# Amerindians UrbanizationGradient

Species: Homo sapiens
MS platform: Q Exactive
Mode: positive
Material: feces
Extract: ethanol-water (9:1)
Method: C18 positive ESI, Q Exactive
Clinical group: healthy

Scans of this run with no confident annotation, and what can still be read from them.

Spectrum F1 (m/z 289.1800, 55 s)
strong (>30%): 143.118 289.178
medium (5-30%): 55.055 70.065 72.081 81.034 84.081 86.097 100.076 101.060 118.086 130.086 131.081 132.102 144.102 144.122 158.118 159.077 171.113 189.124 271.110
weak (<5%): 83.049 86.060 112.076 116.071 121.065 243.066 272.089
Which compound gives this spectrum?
By mass alone: 86.097 C5H12N+, 86.060 C4H8NO+, 84.081 C5H10N+, 72.081 C4H10N+, 70.065 C4H8N+, 55.055 C4H7+. Often a marker: 86.097 (leucine or isoleucine immonium), 84.081 (lysine or pipecolate immonium), 70.065 (proline immonium); isomers are possible. No formula scored well. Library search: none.

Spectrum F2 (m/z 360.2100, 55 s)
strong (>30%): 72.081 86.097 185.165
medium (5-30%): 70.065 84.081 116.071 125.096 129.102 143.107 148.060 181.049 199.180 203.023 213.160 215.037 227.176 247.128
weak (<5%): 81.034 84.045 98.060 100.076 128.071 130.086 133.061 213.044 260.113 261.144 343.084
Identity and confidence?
Ion formula probably C16H30N3O6+. A better scan would help confirm this.
Assigned peaks: 70.065: C4H8N+ | 72.081: C4H10N+ | 81.034: C5H5O+ | 84.045: C4H6NO+ | 84.081: C5H10N+ | 86.097: C5H12N+ | 116.071: C5H10NO2+ | 128.071: C6H10NO2+ | 129.102: C6H13N2O+ | 130.086: C6H12NO2+ | 143.107: C8H15O2+ | 148.060: C5H10NO4+ | 181.049: C9H9O4+ | 185.165: C10H21N2O+ | 199.180: C11H23N2O+ | 213.160: C11H21N2O2+ | 227.176: C12H23N2O2+ | 247.128: C10H19N2O5+ | 260.113: C11H18NO6+

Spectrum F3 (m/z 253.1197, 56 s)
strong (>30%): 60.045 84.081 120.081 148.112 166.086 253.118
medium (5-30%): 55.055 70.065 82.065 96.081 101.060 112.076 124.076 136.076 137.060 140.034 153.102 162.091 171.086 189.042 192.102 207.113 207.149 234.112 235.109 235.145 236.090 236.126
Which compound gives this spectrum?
[M+H]+ of C12H16N2O4; a weak lead is Ser-phe, NC(CO)C(=O)NC(Cc1ccccc1)C(=O)O or something close to it. Likely class: Carboxylic acids and derivatives.
Structure candidates for C12H16N2O4 [M+H]+, most likely first: Ser-phe, NC(CO)C(=O)NC(Cc1ccccc1)C(=O)O: 0.58 | not listed: 0.42
Assigned peaks: 55.055: C4H7+ | 60.045: C2H6NO+ | 70.065: C4H8N+ | 82.065: C5H8N+ | 84.081: C5H10N+ | 96.081: C6H10N+ | 101.060: C5H9O2+ | 112.076: C6H10NO+ | 120.081: C8H10N+ | 124.076: C7H10NO+ | 136.076: C8H10NO+ | 137.060: C8H9O2+ | 140.034: C6H6NO3+ | 148.112: C10H14N+ | 153.102: C8H13N2O+ | 162.091: C10H12NO+ | 166.086: C9H12NO2+ | 192.102: C11H14NO2+ | 207.113: C11H15N2O2+ | 235.109: C12H15N2O3+ | 253.118: C12H17N2O4+ (precursor)

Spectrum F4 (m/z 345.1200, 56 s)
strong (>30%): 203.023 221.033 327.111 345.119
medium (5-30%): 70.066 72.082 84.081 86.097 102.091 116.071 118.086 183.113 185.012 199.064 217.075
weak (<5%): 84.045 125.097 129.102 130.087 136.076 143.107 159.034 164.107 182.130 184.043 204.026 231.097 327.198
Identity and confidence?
Precursor loses H2O to 327.111. Tentative formulas, best first: C14H22N2O6P+, score 0.67. Top candidate: [M+H]+ of C14H21N2O6P. Under C14H22N2O6P+: assigned ions: 327.111 C14H20N2O5P+, 221.033 C6H10N2O5P+, 217.075 C8H14N2O3P+, 203.023 C6H8N2O4P+, 185.012 C6H6N2O3P+, 183.113 C9H15N2O2+, 136.076 C8H10NO+, 118.086 C5H12NO2+, 116.071 C5H10NO2+, 102.091 C5H12NO+, 86.097 C5H12N+, 84.081 C5H10N+, 72.082 C4H10N+, 70.066 C4H8N+. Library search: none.

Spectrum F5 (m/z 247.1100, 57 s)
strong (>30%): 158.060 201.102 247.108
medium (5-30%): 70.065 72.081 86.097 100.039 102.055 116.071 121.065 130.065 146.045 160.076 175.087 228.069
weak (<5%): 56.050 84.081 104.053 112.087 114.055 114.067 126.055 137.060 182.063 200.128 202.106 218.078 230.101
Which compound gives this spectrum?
C13H15N2O3+; most likely C13H14N2O3 as [M+H]+. No structure assigned.
Assigned peaks: 70.065: C4H8N+ | 72.081: C4H10N+ | 100.039: C4H6NO2+ | 102.055: C4H8NO2+ | 114.055: C5H8NO2+ | 116.071: C5H10NO2+ | 121.065: C8H9O+ | 130.065: C9H8N+ | 158.060: C10H8NO+ | 160.076: C10H10NO+ | 175.087: C10H11N2O+ | 201.102: C12H13N2O+ | 247.108: C13H15N2O3+ (precursor)

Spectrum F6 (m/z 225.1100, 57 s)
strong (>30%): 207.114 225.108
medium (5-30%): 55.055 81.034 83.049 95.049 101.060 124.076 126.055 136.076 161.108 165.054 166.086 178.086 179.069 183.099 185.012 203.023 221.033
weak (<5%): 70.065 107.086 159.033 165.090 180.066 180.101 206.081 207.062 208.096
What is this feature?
Precursor loses C2H2O to 183.099, C2H6O to 179.069, C2H4O2 to 165.090. By mass alone: 70.065 C4H8N+, 55.055 C4H7+. No formula scored well. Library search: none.

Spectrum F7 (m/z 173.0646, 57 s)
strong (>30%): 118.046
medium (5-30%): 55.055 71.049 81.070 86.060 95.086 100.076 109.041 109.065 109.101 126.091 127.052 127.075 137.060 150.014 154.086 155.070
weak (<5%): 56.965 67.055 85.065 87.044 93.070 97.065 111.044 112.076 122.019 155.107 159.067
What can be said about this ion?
By mass alone: 109.101 C8H13+, 95.086 C7H11+, 81.070 C6H9+, 55.055 C4H7+. No formula scored well. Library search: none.

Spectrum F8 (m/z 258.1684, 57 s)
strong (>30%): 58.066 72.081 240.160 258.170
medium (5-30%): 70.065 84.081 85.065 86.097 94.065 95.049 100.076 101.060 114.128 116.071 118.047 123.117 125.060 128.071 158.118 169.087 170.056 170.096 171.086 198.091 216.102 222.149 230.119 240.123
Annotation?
C13H24NO4+; most likely C13H23NO4 as [M+H]+. No structure assigned. A better scan would help confirm this.
Structure candidates for C13H23NO4 [M+H]+, most likely first: 4-oxo-4-(2,2,6,6-tetramethylpiperidin-4-yl)oxybutanoic acid, CC1(C)CC(OC(=O)CCC(=O)O)CC(C)(C)N1: 0.36 | COC(=O)CC(=O)OC1CC(C)(C)NC(C)(C)C1: 0.06 | not listed: 0.58
Assigned peaks: 58.066: C3H8N+ | 70.065: C4H8N+ | 72.081: C4H10N+ | 84.081: C5H10N+ | 85.065: C5H9O+ | 86.097: C5H12N+ | 94.065: C6H8N+ | 95.049: C6H7O+ | 100.076: C5H10NO+ | 101.060: C5H9O2+ | 114.128: C7H16N+ | 116.071: C5H10NO2+ | 123.117: C9H15+ | 125.060: C7H9O2+ | 128.071: C6H10NO2+ | 158.118: C8H16NO2+ | 170.056: C8H10O4+• | 170.096: C12H12N+ | 222.149: C13H20NO2+ | 240.160: C13H22NO3+ | 258.170: C13H24NO4+ (precursor)

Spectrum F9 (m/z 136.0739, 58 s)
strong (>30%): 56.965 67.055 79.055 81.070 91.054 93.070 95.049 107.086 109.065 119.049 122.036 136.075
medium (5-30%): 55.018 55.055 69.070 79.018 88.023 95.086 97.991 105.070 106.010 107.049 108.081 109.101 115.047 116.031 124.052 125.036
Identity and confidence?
Ion formula probably C6H11NNaO+. Another ion of the same compound would help confirm this.

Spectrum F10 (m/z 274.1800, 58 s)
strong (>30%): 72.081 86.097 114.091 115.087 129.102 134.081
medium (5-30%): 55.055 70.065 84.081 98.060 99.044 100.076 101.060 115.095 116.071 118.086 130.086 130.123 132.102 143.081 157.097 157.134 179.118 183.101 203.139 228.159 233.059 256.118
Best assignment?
C17H24NO2+; most likely C17H23NO2 as [M+H]+. No structure assigned.
Assigned peaks: 55.055: C4H7+ | 70.065: C4H8N+ | 72.081: C4H10N+ | 84.081: C5H10N+ | 86.097: C5H12N+ | 98.060: C5H8NO+ | 99.044: C5H7O2+ | 100.076: C5H10NO+ | 101.060: C5H9O2+ | 114.091: C6H12NO+ | 116.071: C5H10NO2+ | 118.086: C5H12NO2+ | 130.086: C6H12NO2+ | 130.123: C7H16NO+ | 132.102: C6H14NO2+

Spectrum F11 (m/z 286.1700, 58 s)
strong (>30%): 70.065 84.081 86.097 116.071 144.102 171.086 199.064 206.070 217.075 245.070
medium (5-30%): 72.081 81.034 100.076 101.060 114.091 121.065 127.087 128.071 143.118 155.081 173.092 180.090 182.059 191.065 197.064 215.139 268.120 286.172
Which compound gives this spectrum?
By mass alone: 86.097 C5H12N+, 84.081 C5H10N+, 72.081 C4H10N+, 70.065 C4H8N+. Often a marker: 86.097 (leucine or isoleucine immonium), 84.081 (lysine or pipecolate immonium), 70.065 (proline immonium); isomers are possible. No formula scored well. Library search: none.

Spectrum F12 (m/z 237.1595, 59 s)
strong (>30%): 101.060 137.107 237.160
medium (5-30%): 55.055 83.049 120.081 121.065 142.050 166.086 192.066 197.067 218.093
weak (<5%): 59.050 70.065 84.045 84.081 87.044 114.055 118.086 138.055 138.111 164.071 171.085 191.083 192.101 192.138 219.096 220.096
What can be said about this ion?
Ion formula probably C13H21N2O2+.
Assigned peaks: 55.055: C4H7+ | 59.050: C3H7O+ | 83.049: C5H7O+ | 101.060: C5H9O2+ | 114.055: C5H8NO2+ | 120.081: C8H10N+ | 121.065: C8H9O+ | 137.107: C8H13N2+ | 138.055: C7H8NO2+ | 166.086: C9H12NO2+ | 237.160: C13H21N2O2+ (precursor)

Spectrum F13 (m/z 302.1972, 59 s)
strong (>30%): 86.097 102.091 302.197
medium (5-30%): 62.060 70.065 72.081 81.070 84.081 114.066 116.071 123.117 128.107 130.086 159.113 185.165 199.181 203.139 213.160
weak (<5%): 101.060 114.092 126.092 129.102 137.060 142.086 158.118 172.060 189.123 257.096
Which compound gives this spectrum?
[M+H]+ of C15H27NO5; best candidate, uncertain: CC1(C)CC(OC(=O)CCC(=O)O)CC(C)(C)N1CCO. A better scan would help confirm this.
Structure candidates for C15H27NO5 [M+H]+, most likely first: CC1(C)CC(OC(=O)CCC(=O)O)CC(C)(C)N1CCO: 0.56 | not listed: 0.44
Assigned peaks: 62.060: C2H8NO+ | 70.065: C4H8N+ | 72.081: C4H10N+ | 81.070: C6H9+ | 84.081: C5H10N+ | 86.097: C5H12N+ | 101.060: C5H9O2+ | 102.091: C5H12NO+ | 116.071: C5H10NO2+ | 123.117: C9H15+ | 128.107: C7H14NO+ | 130.086: C6H12NO2+ | 137.060: C8H9O2+ | 158.118: C8H16NO2+ | 172.060: C7H10NO4+ | 302.197: C15H28NO5+ (precursor)

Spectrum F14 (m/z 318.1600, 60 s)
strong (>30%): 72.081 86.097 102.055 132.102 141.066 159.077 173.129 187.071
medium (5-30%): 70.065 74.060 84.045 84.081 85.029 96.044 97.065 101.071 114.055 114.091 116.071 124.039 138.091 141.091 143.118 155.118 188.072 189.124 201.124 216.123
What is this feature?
By mass alone: 116.071 C5H10NO2+, 114.055 C5H8NO2+, 102.055 C4H8NO2+, 101.071 C4H9N2O+, 86.097 C5H12N+, 85.029 C4H5O2+, 84.081 C5H10N+, 84.045 C4H6NO+, 74.060 C3H8NO+, 72.081 C4H10N+, 70.065 C4H8N+. Often a marker: 86.097 (leucine or isoleucine immonium), 84.081 (lysine or pipecolate immonium), 84.045 (glutamate or glutamine fragment); isomers are possible. No formula scored well. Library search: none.

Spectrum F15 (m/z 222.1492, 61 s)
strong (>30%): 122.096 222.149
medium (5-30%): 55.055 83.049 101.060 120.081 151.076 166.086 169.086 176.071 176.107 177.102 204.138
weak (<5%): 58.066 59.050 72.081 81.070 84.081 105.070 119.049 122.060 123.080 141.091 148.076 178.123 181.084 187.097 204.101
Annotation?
Ion formula C13H20NO2+; adduct and structure open. A better scan would help confirm this.
Assigned peaks: 55.055: C4H7+ | 58.066: C3H8N+ | 59.050: C3H7O+ | 81.070: C6H9+ | 83.049: C5H7O+ | 84.081: C5H10N+ | 101.060: C5H9O2+ | 105.070: C8H9+ | 120.081: C8H10N+ | 122.060: C7H8NO+ | 122.096: C8H12N+ | 123.080: C8H11O+ | 141.091: C8H13O2+ | 148.076: C9H10NO+ | 151.076: C9H11O2+ | 166.086: C9H12NO2+ | 176.107: C11H14NO+ | 204.138: C13H18NO+ | 222.149: C13H20NO2+ (precursor)

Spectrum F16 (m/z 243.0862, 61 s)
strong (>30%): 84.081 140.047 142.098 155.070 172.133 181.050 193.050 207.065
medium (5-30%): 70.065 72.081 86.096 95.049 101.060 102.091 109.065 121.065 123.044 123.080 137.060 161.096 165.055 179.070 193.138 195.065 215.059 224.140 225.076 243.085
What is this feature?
Precursor loses H2O to 225.076, 2 H2O to 207.065, CH2O2 + H2O to 179.070. By mass alone: 84.081 C5H10N+, 72.081 C4H10N+, 70.065 C4H8N+. Often a marker: 84.081 (lysine or pipecolate immonium), 70.065 (proline immonium); isomers are possible. No formula scored well. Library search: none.

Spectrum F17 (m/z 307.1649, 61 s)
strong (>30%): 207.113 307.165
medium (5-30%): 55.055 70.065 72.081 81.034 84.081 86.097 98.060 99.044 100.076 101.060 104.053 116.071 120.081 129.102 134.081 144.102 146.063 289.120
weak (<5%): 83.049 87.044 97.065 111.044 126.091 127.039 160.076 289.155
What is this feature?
Ion formula probably C16H23N2O4+.
Assigned peaks: 55.055: C4H7+ | 70.065: C4H8N+ | 72.081: C4H10N+ | 81.034: C5H5O+ | 83.049: C5H7O+ | 84.081: C5H10N+ | 86.097: C5H12N+ | 87.044: C4H7O2+ | 97.065: C6H9O+ | 98.060: C5H8NO+ | 99.044: C5H7O2+ | 100.076: C5H10NO+ | 101.060: C5H9O2+ | 111.044: C6H7O2+ | 116.071: C5H10NO2+ | 120.081: C8H10N+ | 126.091: C7H12NO+ | 127.039: C6H7O3+ | 129.102: C6H13N2O+ | 134.081: C5H12NO3+ | 144.102: C7H14NO2+ | 160.076: C10H10NO+ | 207.113: C11H15N2O2+ | 289.155: C16H21N2O3+ | 307.165: C16H23N2O4+ (precursor)

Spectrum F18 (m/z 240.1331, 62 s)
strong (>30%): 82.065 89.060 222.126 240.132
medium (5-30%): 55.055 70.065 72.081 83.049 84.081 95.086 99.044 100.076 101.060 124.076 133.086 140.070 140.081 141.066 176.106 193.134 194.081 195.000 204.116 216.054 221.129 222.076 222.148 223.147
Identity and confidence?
By mass alone: 95.086 C7H11+, 89.060 C4H9O2+, 84.081 C5H10N+, 82.065 C5H8N+, 72.081 C4H10N+, 70.065 C4H8N+, 55.055 C4H7+. Often a marker: 89.060 (polyethylene glycol unit); isomers are possible. No formula scored well. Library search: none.

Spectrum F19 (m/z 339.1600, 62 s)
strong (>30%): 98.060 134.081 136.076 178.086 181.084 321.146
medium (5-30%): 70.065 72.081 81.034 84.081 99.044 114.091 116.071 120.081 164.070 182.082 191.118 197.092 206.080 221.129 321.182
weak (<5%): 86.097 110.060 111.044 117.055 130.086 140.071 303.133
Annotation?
By mass alone: 134.081 C5H12NO3+, 120.081 C8H10N+, 116.071 C5H10NO2+, 84.081 C5H10N+, 72.081 C4H10N+, 70.065 C4H8N+. Often a marker: 120.081 (phenylalanine immonium), 84.081 (lysine or pipecolate immonium), 70.065 (proline immonium); isomers are possible. No formula scored well. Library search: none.
